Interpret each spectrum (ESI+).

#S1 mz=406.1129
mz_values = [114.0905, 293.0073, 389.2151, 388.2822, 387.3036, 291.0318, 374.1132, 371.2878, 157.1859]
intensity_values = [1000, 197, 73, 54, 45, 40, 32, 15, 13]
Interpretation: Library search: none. Candidate ion formulas, none certain: C19H20NO9+ 0.55. It comes off at 2.5 min.

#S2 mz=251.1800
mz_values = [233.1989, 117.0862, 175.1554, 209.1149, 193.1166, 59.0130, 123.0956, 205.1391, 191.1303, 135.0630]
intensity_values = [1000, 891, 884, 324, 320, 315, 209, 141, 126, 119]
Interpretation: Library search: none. No confident formula. Neutral losses: C2H6O to 205.1391. It comes off at 2.9 min.

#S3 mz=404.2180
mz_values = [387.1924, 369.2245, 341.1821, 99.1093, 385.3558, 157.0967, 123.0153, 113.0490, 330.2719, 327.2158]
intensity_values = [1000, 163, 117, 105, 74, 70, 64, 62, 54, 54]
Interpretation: Ion formula probably C22H26N7O+. Confidence 0.60. It comes off at 4.8 min.
Annotated peaks: 387.1924 C22H23N6O+

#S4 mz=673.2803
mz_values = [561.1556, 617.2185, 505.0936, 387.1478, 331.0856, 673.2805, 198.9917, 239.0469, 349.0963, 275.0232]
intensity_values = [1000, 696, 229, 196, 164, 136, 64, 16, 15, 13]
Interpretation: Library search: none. Candidate ion formulas, none certain: C33H46NaO13+ 0.53. The first would be C33H46O13 as [M+Na]+. Under C33H46NaO13+: fragment formulas: 617.2185 C29H38NaO13+, 561.1556 C25H30NaO13+, 505.0936 C21H22NaO13+, 387.1478 C14H27O12+, 331.0856 C10H19O12+. Neutral losses: C4H8 to 617.2185. It comes off at 7.0 min.

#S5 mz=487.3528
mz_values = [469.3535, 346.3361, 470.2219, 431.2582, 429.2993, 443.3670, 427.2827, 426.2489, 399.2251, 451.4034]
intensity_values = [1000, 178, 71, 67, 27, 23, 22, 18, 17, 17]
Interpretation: Ion formula probably C29H47N2O4+. A better scan would help confirm this. Some main peaks are unassigned, so the spectrum may be mixed. It comes off at 8.2 min.

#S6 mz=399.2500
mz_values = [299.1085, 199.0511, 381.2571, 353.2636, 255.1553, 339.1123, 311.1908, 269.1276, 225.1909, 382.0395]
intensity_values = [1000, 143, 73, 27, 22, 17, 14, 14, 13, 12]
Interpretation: Composition C18H40O7P+; not identified further. A better scan would help confirm this. Some main peaks are unassigned, so the spectrum may be mixed. It comes off at 8.8 min.

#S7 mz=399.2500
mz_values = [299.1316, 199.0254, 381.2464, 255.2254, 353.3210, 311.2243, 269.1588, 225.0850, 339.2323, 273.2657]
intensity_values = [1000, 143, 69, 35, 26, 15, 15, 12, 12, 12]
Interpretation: Composition C18H40O7P+; not identified further. A better scan would help confirm this. Some main peaks are unassigned, so the spectrum may be mixed. It comes off at 13.2 min.

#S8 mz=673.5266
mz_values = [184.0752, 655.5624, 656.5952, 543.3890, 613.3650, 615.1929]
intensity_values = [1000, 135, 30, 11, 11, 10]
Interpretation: Ion C37H74N2O6P+, likely [M+H]+ of C37H73N2O6P; structure open. Class: Sphingolipids. Confidence 0.87. It comes off at 14.1 min.
Annotated peaks: 184.0752 C12H10NO+

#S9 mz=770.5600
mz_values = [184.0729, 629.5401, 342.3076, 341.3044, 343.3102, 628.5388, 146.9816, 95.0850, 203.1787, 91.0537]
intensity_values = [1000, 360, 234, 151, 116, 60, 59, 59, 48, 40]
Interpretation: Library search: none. No confident formula. Neutral losses: C2H8NO4P to 629.5401. Small ions: 95.0850 C7H11+. It comes off at 21.1 min.

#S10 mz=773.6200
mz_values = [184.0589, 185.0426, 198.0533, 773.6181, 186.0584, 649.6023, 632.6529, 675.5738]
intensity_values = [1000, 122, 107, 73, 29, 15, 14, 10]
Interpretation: Ion formula probably C44H87NO7P+. What was isolated is the M+1 isotope of that ion. It comes off at 21.8 min.

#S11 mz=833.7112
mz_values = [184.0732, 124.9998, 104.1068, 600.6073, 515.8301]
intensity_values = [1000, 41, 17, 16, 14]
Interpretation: A weak lead: PC O-39:1, C47H94NO7P, [M+NH4]+. A better scan would help confirm this. Confidence 0.57. It comes off at 23.7 min.
Annotated peaks: 124.9998 C2H6O4P+; 184.0732 C5H15NO4P+

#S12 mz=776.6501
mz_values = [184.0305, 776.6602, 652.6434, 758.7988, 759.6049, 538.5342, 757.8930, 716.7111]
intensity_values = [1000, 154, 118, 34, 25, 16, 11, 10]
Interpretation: Ion formula probably C44H91NO7P+. A better scan would help confirm this. It comes off at 23.9 min.

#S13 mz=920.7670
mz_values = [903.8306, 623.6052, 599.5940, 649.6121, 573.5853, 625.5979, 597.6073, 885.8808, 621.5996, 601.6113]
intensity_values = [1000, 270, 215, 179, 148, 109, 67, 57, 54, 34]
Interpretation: Ion formula probably C59H102NO6+. Some main peaks are unassigned, so the spectrum may be mixed. It comes off at 26.7 min.

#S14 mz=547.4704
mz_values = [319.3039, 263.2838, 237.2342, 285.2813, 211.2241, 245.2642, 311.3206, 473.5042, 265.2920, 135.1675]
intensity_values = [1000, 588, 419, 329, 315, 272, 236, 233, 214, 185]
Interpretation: Composition C35H63O4+; not identified further. A better scan would help confirm this. It comes off at 26.8 min.

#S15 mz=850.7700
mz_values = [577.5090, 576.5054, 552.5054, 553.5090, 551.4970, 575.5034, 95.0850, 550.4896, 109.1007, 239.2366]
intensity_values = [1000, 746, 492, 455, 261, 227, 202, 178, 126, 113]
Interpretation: Ion formula probably C53H102NO6+. What was isolated is the M+2 isotope of that ion. It comes off at 27.9 min.

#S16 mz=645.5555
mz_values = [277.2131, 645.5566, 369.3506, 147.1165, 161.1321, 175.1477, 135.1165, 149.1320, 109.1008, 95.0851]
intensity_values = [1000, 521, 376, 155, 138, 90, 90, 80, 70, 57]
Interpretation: A weak lead: CE 16:1, C43H74O2, [M+Na]+. Confidence 0.61. It comes off at 28.5 min.
Annotated peaks: 95.0851 C7H11+; 109.1008 C8H13+; 135.1165 C10H15+; 147.1165 C11H15+; 149.1320 C11H17+; 161.1321 C12H17+; 175.1477 C13H19+; 277.2131 C16H30NaO2+; 369.3506 C27H45+; 645.5566 C43H74NaO2+ (precursor)

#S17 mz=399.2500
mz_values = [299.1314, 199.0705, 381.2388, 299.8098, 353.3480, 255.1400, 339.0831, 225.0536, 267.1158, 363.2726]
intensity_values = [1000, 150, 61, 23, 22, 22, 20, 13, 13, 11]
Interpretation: Composition C18H40O7P+; not identified further. A better scan would help confirm this. Some main peaks are unassigned, so the spectrum may be mixed. It comes off at 30.4 min.

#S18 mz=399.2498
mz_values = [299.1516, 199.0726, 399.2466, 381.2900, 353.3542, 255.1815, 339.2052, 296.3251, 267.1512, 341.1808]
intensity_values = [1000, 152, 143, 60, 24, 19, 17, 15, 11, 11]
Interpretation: Composition C18H40O7P+; not identified further. A better scan would help confirm this. Some main peaks are unassigned, so the spectrum may be mixed. It comes off at 33.6 min.

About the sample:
Source: Homo sapiens
Instrument: LTQ Velos ETD
Preparation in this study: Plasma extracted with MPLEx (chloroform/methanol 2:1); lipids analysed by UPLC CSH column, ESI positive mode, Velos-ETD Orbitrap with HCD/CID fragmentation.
Method: LC-MS/MS lipidomics, positive mode
Material: blood plasma
Dataset: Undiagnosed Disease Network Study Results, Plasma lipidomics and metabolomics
